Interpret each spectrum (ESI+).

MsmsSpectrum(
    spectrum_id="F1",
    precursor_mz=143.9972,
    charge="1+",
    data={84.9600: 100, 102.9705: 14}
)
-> Likely inorganic or metal-containing ion. RT 14 s.

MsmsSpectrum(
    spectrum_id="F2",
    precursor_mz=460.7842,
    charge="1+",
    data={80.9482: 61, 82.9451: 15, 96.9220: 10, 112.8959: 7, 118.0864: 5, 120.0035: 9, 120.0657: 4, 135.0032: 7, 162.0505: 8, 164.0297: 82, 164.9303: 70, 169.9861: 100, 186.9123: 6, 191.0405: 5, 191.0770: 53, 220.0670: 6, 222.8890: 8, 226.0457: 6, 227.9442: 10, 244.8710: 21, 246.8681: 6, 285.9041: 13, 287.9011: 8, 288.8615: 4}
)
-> Likely inorganic or metal-containing ion. RT 16 s.

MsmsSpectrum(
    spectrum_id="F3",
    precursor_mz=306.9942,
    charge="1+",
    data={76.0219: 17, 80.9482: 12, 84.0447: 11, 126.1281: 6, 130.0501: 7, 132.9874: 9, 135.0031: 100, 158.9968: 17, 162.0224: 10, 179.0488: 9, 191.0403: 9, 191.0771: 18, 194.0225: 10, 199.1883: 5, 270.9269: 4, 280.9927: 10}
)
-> Fragments with one fitting formula: 84.0447 C4H6NO+. RT 19 s.

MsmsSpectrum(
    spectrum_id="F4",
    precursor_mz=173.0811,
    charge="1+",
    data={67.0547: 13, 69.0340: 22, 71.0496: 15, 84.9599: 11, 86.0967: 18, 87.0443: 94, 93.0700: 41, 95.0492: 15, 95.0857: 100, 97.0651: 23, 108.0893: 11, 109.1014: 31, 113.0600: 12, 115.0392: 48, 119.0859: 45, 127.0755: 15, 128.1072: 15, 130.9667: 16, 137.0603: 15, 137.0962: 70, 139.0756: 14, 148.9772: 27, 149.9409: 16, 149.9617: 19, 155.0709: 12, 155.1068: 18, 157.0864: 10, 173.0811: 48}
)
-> Possibly a dimer of the ion at 87.0443. Neutral losses: H2O to 155.0709, 2 H2O to 137.0603, CH2O2 to 127.0755, C2H4O2 to 113.0600. Fragments with one fitting formula: 157.0864 C8H13O3+, 155.0709 C8H11O3+, 127.0755 C7H11O2+, 119.0859 C9H11+, 115.0392 C5H7O3+, 113.0600 C6H9O2+, 97.0651 C6H9O+, 95.0857 C7H11+, 95.0492 C6H7O+, 93.0700 C7H9+, 87.0443 C4H7O2+, 71.0496 C4H7O+, 69.0340 C4H5O+, 67.0547 C5H7+. RT 102 s.

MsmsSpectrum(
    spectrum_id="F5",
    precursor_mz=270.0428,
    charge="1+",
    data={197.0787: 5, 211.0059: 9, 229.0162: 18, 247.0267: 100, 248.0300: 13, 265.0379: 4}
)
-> Likely metal adduct ion. RT 151 s.

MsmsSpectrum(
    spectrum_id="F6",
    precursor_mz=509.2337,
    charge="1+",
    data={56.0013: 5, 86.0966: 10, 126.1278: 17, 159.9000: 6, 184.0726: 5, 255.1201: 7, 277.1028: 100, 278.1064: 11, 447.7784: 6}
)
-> Fragments with one fitting formula: 126.1278 C8H16N+, 86.0966 C5H12N+. RT 176 s.

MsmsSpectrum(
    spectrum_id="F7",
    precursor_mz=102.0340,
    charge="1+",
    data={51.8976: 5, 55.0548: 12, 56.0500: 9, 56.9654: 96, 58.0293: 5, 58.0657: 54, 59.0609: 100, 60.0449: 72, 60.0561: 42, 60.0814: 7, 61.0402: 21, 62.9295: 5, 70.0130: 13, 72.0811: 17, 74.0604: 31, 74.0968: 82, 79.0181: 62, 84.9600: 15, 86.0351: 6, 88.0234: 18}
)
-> Unassigned. RT 200 s.

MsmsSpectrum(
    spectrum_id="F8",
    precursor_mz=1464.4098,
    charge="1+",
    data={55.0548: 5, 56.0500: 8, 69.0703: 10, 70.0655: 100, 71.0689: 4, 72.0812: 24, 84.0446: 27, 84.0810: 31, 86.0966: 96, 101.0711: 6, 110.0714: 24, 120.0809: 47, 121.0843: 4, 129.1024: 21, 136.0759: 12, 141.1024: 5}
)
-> Fragments with one fitting formula: 141.1024 C7H13N2O+, 136.0759 C8H10NO+, 129.1024 C6H13N2O+, 120.0809 C8H10N+, 110.0714 C5H8N3+, 101.0711 C4H9N2O+, 86.0966 C5H12N+, 84.0810 C5H10N+, 84.0446 C4H6NO+, 72.0812 C4H10N+, 70.0655 C4H8N+, 69.0703 C5H9+, 56.0500 C3H6N+, 55.0548 C4H7+. RT 217 s.

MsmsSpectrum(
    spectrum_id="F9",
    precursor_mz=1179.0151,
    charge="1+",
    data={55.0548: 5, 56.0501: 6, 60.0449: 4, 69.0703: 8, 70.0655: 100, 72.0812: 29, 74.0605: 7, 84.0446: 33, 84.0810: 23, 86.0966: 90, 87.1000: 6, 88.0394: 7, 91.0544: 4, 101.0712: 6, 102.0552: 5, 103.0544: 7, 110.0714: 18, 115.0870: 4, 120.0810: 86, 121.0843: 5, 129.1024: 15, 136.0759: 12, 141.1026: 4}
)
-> Fragments with one fitting formula: 136.0759 C8H10NO+, 129.1024 C6H13N2O+, 120.0810 C8H10N+, 110.0714 C5H8N3+, 103.0544 C8H7+, 101.0712 C4H9N2O+, 88.0394 C3H6NO2+, 86.0966 C5H12N+, 84.0810 C5H10N+, 84.0446 C4H6NO+, 74.0605 C3H8NO+, 72.0812 C4H10N+, 70.0655 C4H8N+, 69.0703 C5H9+, 56.0501 C3H6N+. RT 219 s.

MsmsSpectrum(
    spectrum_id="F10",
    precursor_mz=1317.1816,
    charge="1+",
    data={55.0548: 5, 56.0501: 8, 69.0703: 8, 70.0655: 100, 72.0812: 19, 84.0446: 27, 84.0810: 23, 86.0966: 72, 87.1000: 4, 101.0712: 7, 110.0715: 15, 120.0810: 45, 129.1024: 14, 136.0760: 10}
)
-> Fragments with one fitting formula: 136.0760 C8H10NO+, 129.1024 C6H13N2O+, 120.0810 C8H10N+, 110.0715 C5H8N3+, 101.0712 C4H9N2O+, 86.0966 C5H12N+, 84.0810 C5H10N+, 84.0446 C4H6NO+, 72.0812 C4H10N+, 70.0655 C4H8N+, 69.0703 C5H9+, 56.0501 C3H6N+. RT 226 s.

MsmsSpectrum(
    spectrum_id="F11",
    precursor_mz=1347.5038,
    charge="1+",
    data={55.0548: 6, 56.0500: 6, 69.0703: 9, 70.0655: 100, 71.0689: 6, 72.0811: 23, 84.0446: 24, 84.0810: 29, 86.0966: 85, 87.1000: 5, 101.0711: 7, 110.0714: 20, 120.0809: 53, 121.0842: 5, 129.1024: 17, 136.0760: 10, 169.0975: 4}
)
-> Fragments with one fitting formula: 136.0760 C8H10NO+, 129.1024 C6H13N2O+, 120.0809 C8H10N+, 110.0714 C5H8N3+, 101.0711 C4H9N2O+, 86.0966 C5H12N+, 84.0810 C5H10N+, 84.0446 C4H6NO+, 72.0811 C4H10N+, 70.0655 C4H8N+, 69.0703 C5H9+, 56.0500 C3H6N+, 55.0548 C4H7+. RT 227 s.

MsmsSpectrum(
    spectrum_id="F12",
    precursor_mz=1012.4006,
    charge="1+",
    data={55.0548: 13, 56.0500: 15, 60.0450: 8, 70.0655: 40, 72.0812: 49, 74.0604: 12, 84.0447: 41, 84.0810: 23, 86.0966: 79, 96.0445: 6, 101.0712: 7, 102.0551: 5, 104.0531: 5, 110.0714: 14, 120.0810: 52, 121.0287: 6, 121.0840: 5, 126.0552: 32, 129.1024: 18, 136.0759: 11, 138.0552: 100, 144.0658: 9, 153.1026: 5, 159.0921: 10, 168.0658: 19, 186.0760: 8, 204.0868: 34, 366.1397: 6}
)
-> Fragments with one fitting formula: 168.0658 C8H10NO3+, 159.0921 C10H11N2+, 153.1026 C8H13N2O+, 144.0658 C6H10NO3+, 138.0552 C7H8NO2+, 136.0759 C8H10NO+, 129.1024 C6H13N2O+, 126.0552 C6H8NO2+, 120.0810 C8H10N+, 110.0714 C5H8N3+, 102.0551 C4H8NO2+, 101.0712 C4H9N2O+, 96.0445 C5H6NO+, 86.0966 C5H12N+, 84.0810 C5H10N+, 84.0447 C4H6NO+, 74.0604 C3H8NO+, 72.0812 C4H10N+, 70.0655 C4H8N+, 60.0450 C2H6NO+, 56.0500 C3H6N+, 55.0548 C4H7+. RT 267 s.

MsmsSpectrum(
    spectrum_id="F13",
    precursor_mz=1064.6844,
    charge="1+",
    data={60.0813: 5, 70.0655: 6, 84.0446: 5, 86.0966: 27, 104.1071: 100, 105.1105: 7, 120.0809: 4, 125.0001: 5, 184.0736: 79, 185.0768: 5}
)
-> Fragments with one fitting formula: 104.1071 C5H14NO+, 86.0966 C5H12N+, 84.0446 C4H6NO+, 70.0655 C4H8N+. RT 296 s.

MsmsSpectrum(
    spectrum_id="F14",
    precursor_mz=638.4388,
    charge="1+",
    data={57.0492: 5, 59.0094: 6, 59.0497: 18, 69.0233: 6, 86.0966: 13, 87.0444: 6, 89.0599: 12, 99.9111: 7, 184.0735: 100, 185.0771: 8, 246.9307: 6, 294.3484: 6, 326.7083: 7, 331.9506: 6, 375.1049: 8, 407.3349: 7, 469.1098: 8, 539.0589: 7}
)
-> Fragments with one fitting formula: 89.0599 C4H9O2+, 87.0444 C4H7O2+, 86.0966 C5H12N+, 59.0497 C3H7O+. RT 333 s.

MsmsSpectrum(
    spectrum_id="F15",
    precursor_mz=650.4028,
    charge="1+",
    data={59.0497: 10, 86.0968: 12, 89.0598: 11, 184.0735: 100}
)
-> Probably PC 24:2;O2, C32H61NO10P, as [M]+. RT 346 s.
Annotated peaks: 59.0497: C3H7O+ | 86.0968: C5H12N+ | 89.0598: C4H9O2+ | 184.0735: C5H15NO4P+

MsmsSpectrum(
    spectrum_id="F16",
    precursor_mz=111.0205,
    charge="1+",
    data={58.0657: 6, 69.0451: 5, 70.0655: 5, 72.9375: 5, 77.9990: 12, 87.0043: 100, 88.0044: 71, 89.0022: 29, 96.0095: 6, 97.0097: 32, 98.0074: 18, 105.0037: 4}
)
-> No confident match or formula. RT 357 s.

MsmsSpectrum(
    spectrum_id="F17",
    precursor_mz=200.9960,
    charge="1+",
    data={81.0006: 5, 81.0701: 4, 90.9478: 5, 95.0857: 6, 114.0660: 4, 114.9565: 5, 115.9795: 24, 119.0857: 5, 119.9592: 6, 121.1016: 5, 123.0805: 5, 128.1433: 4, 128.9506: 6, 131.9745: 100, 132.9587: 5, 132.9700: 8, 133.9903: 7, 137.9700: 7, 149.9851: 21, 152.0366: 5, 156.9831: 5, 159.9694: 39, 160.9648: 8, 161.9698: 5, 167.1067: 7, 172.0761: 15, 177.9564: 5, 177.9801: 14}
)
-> Likely inorganic or metal-containing ion. RT 377 s.

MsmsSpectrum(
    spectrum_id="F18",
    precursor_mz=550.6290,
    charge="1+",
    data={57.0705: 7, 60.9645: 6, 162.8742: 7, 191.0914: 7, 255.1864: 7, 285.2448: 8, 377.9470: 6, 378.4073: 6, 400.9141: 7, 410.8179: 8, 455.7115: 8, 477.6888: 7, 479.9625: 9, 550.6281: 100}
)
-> Ion formula probably C38H80N+. RT 445 s.

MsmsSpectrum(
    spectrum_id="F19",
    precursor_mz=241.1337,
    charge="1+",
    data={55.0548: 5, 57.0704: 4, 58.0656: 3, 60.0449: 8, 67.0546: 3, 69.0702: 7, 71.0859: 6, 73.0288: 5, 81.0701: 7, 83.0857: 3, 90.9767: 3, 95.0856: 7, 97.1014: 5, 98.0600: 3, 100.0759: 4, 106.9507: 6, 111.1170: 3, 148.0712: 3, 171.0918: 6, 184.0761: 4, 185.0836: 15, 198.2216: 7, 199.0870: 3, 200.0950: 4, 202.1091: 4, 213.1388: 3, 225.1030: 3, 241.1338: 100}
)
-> Ion formula probably C15H17N2O+. This scan alone may not settle the call. RT 486 s.
Annotated peaks: 55.0548: C4H7+ | 57.0704: C4H9+ | 58.0656: C3H8N+ | 60.0449: C2H6NO+ | 67.0546: C5H7+ | 69.0702: C5H9+ | 71.0859: C5H11+ | 81.0701: C6H9+ | 83.0857: C6H11+ | 95.0856: C7H11+ | 97.1014: C7H13+ | 98.0600: C5H8NO+ | 100.0759: C5H10NO+ | 171.0918: C11H11N2+ (loss of C4H6O) | 184.0761: C12H10NO+ (loss of C3H7N) | 185.0836: C12H11NO+• | 199.0870: C12H11N2O+ (loss of C3H6) | 200.0950: C12H12N2O+• | 213.1388: C14H17N2+ (loss of CO) | 225.1030: C14H13N2O+ (loss of CH4) | 241.1338: precursor

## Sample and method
Organism: Mus musculus
Acquired on: Q Exactive
Run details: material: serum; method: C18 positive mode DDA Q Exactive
Data set: Maternal Infant Mouse Antibiotics
